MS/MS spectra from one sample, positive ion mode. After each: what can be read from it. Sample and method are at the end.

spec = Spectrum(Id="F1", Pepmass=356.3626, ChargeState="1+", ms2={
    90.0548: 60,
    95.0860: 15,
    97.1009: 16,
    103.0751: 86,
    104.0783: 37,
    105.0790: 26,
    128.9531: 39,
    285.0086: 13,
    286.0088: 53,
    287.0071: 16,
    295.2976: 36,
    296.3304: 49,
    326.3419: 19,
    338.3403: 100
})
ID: Low-mass fragments fit 103.0751 C5H11O2+, 97.1009 C7H13+, 95.0860 C7H11+, 90.0548 C3H8NO2+. tR 33.5 min.

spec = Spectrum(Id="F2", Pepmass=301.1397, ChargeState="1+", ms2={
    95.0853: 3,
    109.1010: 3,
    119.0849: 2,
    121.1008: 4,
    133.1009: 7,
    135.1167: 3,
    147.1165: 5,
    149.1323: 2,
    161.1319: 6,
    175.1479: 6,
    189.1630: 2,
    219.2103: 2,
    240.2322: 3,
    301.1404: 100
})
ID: C16H22NaO4+; most likely C16H22O4 as [M+Na]+. No structure assigned. (p = 0.77). tR 33.7 min.
Peak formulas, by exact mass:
301.1404 C16H22NaO4+ precursor
189.1630 C14H21+
175.1479 C13H19+
161.1319 C12H17+
149.1323 C11H17+
147.1165 C11H15+
135.1167 C10H15+
133.1009 C10H13+
121.1008 C9H13+
119.0849 C9H11+
109.1010 C8H13+
95.0853 C7H11+
Chance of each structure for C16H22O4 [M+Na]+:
Diisobutyl phthalate, CC(C)COC(=O)c1ccccc1C(=O)OCC(C)C, p=0.22
Dibutyl terephthalate, CCCCOC(=O)c1ccc(C(=O)OCCCC)cc1, p=0.08
not listed, p=0.70

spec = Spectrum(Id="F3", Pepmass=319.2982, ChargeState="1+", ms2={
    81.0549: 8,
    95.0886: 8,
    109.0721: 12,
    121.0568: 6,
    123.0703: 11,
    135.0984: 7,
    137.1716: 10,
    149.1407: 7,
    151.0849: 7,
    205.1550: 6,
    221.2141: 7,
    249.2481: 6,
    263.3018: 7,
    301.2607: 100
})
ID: Composition C22H39O+; not identified further. A better scan would help confirm this. Some main peaks are unassigned, so the spectrum may be mixed. tR 33.8 min.

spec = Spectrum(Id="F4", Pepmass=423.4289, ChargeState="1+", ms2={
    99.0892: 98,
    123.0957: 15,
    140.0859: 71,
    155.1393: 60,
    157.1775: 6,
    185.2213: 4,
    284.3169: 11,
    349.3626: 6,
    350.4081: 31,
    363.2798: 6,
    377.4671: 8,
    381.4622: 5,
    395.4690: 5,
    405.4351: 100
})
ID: Best ion formula, uncertain: C27H55N2O+. A better scan would help confirm this. Some main peaks are unassigned, so the spectrum may be mixed. tR 33.9 min.

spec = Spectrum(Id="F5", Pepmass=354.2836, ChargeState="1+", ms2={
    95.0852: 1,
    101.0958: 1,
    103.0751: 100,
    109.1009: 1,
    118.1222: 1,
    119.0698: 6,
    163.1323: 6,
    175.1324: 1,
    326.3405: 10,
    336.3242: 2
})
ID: Best ion formula, uncertain: C17H40NO6+. Likely class: Organooxygen compounds. (p = 0.68). tR 34.0 min.
Peak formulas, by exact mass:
163.1323 C8H19O3+
119.0698 C5H11O3+
103.0751 C5H11O2+
Chance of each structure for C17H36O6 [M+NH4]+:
CCCCOCCOCCOCOCCOCCOCCCC, p=0.31
not listed, p=0.69

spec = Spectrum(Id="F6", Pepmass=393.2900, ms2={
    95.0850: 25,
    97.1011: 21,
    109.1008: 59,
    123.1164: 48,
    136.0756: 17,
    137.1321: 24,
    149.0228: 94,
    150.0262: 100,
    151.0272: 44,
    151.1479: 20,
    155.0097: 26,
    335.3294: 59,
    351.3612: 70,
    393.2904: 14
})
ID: Low-mass fragments fit 151.1479 C11H19+, 137.1321 C10H17+, 136.0756 C8H10NO+, 123.1164 C9H15+, 109.1008 C8H13+, 97.1011 C7H13+, 95.0850 C7H11+. Commonly read as 136.0756 (tyrosine immonium), though other structures fit. tR 34.2 min.

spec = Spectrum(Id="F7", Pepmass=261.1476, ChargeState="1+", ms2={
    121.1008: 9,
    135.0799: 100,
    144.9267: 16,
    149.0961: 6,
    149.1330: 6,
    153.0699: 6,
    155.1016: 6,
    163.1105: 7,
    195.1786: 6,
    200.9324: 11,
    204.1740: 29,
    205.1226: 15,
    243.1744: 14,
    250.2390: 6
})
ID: Best ion formula, uncertain: C16H21O3+. (p = 0.52). tR 34.3 min.
Peak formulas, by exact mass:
205.1226 C13H17O2+
163.1105 C11H15O+
149.1330 C11H17+
149.0961 C10H13O+
135.0799 C9H11O+
121.1008 C9H13+

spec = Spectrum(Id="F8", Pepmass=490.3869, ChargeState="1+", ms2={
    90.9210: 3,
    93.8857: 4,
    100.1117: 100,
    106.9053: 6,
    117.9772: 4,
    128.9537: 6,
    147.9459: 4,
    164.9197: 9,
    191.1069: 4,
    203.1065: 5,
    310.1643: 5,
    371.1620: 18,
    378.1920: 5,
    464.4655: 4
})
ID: C30H52NO4+; most likely C30H51NO4 as [M+H]+. No structure assigned. Likely class: Steroids and steroid derivatives. (p = 0.84). tR 34.4 min.
Peak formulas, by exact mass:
203.1065 C13H15O2+
191.1069 C12H15O2+
100.1117 C6H14N+
Chance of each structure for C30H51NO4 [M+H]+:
CC(CCC(=O)NC1CCCCC1)C1CCC2C3C(O)CC4CC(O)CCC4(C)C3CC(O)C12C, p=0.11
not listed, p=0.89

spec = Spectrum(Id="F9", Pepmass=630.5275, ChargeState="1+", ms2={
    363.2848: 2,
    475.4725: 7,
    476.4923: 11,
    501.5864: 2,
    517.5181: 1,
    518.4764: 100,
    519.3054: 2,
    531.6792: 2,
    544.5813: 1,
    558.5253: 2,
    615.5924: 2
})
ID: Ranked ion formulas (unconfirmed): C36H72NO7+ 0.55. tR 34.8 min.

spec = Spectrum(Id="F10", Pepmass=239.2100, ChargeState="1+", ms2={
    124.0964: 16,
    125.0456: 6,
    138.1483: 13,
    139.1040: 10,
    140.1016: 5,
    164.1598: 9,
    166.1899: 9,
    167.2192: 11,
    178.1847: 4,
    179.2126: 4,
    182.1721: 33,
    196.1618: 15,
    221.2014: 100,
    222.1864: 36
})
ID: Composition C14H27N2O+; not identified further. A better scan would help confirm this. tR 34.9 min.

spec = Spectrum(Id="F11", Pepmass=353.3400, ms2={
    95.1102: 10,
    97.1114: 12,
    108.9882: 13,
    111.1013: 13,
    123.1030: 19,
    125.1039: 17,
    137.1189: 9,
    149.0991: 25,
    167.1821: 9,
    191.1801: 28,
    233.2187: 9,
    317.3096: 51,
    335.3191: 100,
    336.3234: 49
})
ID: Composition C23H45O2+; not identified further. A better scan would help confirm this. Some main peaks are unassigned, so the spectrum may be mixed. tR 35.0 min.

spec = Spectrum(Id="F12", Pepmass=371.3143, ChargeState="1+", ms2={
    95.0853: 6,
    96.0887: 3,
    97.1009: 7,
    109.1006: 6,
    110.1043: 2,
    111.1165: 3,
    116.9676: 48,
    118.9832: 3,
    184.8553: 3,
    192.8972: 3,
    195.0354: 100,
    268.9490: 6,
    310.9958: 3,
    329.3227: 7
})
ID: Low-mass fragments fit 109.1006 C8H13+, 97.1009 C7H13+, 95.0853 C7H11+. tR 35.3 min.

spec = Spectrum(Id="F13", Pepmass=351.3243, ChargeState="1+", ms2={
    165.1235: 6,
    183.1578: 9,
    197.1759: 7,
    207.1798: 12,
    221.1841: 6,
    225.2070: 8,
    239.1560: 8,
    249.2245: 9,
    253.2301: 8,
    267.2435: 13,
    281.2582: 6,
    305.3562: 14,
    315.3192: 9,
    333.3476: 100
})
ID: Composition C23H43O2+; not identified further. A better scan would help confirm this. Some main peaks are unassigned, so the spectrum may be mixed. tR 35.4 min.

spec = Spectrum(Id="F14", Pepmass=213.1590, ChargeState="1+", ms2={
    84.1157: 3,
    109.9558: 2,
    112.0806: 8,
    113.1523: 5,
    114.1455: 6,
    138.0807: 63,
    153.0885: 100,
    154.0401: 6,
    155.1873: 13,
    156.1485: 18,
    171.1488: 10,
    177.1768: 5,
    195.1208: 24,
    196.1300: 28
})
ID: Best ion formula, uncertain: C11H21N2O2+. Some main peaks are unassigned, so the spectrum may be mixed. tR 35.6 min.

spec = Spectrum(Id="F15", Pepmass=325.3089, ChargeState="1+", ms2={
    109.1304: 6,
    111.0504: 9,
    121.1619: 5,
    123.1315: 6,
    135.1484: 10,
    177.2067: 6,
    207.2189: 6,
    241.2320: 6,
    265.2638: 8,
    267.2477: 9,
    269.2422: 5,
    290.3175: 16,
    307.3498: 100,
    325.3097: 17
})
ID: Composition C21H41O2+; not identified further. A better scan would help confirm this. Some main peaks are unassigned, so the spectrum may be mixed. tR 35.6 min.

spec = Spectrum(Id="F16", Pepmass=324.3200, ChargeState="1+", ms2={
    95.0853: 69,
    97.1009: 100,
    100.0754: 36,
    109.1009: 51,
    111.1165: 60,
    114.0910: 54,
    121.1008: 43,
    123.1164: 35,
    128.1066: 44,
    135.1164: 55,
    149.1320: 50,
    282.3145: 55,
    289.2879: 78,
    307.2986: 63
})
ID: Low-mass fragments fit 123.1164 C9H15+, 121.1008 C9H13+, 114.0910 C6H12NO+, 111.1165 C8H15+, 109.1009 C8H13+, 100.0754 C5H10NO+, 97.1009 C7H13+, 95.0853 C7H11+. tR 35.6 min.

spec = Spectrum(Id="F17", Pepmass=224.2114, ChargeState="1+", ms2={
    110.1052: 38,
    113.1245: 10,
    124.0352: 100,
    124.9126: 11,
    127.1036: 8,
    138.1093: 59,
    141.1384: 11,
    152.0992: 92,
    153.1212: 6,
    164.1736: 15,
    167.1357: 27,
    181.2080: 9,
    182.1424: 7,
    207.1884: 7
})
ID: Composition C13H26N3+; not identified further. A better scan would help confirm this. Some main peaks are unassigned, so the spectrum may be mixed. tR 35.7 min.

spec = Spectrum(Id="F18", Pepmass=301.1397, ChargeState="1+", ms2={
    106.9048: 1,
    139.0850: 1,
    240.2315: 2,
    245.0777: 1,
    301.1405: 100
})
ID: Best ion formula, uncertain: C16H22NaO4+. tR 35.8 min.

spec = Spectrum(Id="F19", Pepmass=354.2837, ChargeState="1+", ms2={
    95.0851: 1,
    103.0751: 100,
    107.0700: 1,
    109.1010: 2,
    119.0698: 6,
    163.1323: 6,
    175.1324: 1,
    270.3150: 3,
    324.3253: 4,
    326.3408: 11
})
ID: Best ion formula, uncertain: C17H40NO6+. Likely class: Organooxygen compounds. (p = 0.68). tR 36.1 min.
Peak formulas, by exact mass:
163.1323 C8H19O3+
119.0698 C5H11O3+
103.0751 C5H11O2+
Chance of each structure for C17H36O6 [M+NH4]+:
CCCCOCCOCCOCOCCOCCOCCCC, p=0.30
not listed, p=0.70

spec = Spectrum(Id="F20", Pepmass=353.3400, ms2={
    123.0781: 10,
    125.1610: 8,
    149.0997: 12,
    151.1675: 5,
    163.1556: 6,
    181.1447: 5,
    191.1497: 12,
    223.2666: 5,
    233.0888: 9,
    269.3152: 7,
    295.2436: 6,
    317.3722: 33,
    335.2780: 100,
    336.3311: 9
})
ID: Composition C23H45O2+; not identified further. A better scan would help confirm this. Some main peaks are unassigned, so the spectrum may be mixed. tR 36.2 min.

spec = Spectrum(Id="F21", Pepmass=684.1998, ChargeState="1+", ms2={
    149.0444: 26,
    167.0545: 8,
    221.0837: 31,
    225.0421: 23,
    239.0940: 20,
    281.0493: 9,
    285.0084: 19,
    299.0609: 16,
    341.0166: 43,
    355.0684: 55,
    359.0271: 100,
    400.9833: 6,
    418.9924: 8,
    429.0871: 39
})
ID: Reads as siloxane background ion. (p = 0.95). tR 36.2 min.

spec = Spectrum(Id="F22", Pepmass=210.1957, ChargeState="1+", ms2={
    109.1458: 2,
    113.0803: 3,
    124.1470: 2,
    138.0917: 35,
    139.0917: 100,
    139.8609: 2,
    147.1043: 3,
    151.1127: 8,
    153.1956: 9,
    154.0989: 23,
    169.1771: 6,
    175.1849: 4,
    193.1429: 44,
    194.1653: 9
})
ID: Composition C12H24N3+; not identified further. A better scan would help confirm this. Some main peaks are unassigned, so the spectrum may be mixed. tR 36.5 min.

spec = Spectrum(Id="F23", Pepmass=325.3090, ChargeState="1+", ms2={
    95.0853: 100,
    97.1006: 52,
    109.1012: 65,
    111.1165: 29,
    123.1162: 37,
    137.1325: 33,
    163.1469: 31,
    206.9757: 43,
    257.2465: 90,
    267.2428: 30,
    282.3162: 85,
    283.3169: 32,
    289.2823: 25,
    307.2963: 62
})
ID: C21H41O2+; most likely C21H40O2 as [M+H]+. No structure assigned. A better scan would help confirm this. (p = 0.74). tR 36.6 min.
Peak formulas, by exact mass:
257.2465 C16H33O2+
163.1469 C12H19+
137.1325 C10H17+
123.1162 C9H15+
111.1165 C8H15+
109.1012 C8H13+
97.1006 C7H13+
95.0853 C7H11+

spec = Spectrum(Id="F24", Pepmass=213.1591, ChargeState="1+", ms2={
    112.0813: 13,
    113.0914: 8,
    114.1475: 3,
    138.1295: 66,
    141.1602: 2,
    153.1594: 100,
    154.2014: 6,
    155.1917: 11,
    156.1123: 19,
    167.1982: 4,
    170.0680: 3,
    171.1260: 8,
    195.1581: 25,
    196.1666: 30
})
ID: Composition C11H21N2O2+; not identified further. A better scan would help confirm this. Some main peaks are unassigned, so the spectrum may be mixed. tR 36.6 min.

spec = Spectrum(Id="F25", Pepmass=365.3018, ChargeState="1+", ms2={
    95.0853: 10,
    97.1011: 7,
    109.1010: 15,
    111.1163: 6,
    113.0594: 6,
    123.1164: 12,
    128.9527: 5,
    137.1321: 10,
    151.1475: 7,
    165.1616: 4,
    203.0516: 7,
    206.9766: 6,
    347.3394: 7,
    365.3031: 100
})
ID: Low-mass fragments fit 151.1475 C11H19+, 137.1321 C10H17+, 123.1164 C9H15+, 113.0594 C6H9O2+, 111.1163 C8H15+, 109.1010 C8H13+, 97.1011 C7H13+, 95.0853 C7H11+. tR 36.6 min.

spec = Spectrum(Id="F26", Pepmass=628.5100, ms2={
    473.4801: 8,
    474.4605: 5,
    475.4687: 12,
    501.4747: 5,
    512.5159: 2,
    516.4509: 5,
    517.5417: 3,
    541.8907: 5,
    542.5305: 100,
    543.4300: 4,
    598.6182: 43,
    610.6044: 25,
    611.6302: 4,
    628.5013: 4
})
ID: Reads as inorganic or metal-containing ion. (p = 0.65). tR 36.8 min.

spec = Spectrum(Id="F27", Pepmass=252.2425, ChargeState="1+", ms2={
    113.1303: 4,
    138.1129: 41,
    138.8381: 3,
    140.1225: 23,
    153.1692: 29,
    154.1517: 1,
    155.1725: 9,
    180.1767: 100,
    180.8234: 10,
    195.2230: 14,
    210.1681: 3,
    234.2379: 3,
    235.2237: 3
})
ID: Composition C15H30N3+; not identified further. A better scan would help confirm this. Some main peaks are unassigned, so the spectrum may be mixed. tR 37.2 min.

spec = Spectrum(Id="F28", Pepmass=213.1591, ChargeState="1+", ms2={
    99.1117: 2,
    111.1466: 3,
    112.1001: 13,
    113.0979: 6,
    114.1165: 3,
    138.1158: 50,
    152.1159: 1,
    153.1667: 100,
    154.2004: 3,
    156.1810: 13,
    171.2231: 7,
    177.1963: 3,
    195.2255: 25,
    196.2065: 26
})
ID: Composition C11H21N2O2+; not identified further. A better scan would help confirm this. Some main peaks are unassigned, so the spectrum may be mixed. tR 37.7 min.

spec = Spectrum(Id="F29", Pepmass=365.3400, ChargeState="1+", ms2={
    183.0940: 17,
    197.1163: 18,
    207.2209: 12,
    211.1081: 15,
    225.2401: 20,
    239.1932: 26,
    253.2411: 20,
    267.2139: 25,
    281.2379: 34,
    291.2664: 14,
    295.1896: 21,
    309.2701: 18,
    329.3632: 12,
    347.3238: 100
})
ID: Composition C24H45O2+; not identified further. A better scan would help confirm this. Some main peaks are unassigned, so the spectrum may be mixed. tR 37.7 min.

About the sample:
Organism or sample type: Homo sapiens
Mass spectrometer: LTQ Orbitrap Velos
Extract: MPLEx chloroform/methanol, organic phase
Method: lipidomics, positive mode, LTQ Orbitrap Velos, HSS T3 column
Treatment: mock infection
Material: primary human airway epithelial cells
Time: 12 h
Data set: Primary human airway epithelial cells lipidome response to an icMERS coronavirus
